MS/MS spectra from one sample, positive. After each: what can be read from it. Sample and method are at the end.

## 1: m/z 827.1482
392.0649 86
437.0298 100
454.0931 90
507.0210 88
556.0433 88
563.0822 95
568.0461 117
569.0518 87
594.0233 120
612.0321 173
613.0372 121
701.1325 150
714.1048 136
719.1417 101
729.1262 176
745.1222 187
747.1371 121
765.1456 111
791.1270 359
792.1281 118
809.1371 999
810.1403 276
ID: Losses from the precursor: H2O to 809.1371, 2 H2O to 791.1270. Formula: undetermined. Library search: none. It comes off at 4.4 min.

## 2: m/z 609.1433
217.0851 69 C13H13O3+
219.0646 129 C12H11O4+
242.0855 74
243.0831 475 C9H16NaO6+
261.0746 216 C14H13O5+
263.0547 58 C13H11O6+
269.0633 127 C10H14NaO7+
286.0752 135
287.0717 999
288.0742 68
289.0726 118
290.0734 61
305.0617 46 C13H14NaO7+
467.1287 94 C23H24NaO9+
484.1428 45
485.1393 365 C23H26NaO10+
486.1428 59
503.1498 203 C23H28NaO11+
529.1295 204 C24H26NaO12+ (CH4O4 lost)
530.1324 34
573.1154 39
591.1308 80 C25H28NaO15+ (H2O lost)
ID: Ion formula probably C25H30NaO16+. It comes off at 4.4 min.

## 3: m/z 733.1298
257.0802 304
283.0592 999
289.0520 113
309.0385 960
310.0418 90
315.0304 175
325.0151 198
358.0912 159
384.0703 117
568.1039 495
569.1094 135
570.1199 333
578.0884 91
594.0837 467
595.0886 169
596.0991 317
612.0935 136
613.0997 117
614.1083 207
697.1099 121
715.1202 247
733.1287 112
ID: Losses from the precursor: H2O to 715.1202, 2 H2O to 697.1099. Formula: undetermined. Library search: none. It comes off at 4.4 min.

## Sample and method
Organism: Alternaria
Instrument: Q Exactive
Method: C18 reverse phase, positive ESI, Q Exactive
Extract: ethyl acetate
Material: fungal culture extract
Time: 3 weeks
Data set: Chemical and Genetic Fungal Diversity
Tags: LCMS, ALTERNARIA
MassIVE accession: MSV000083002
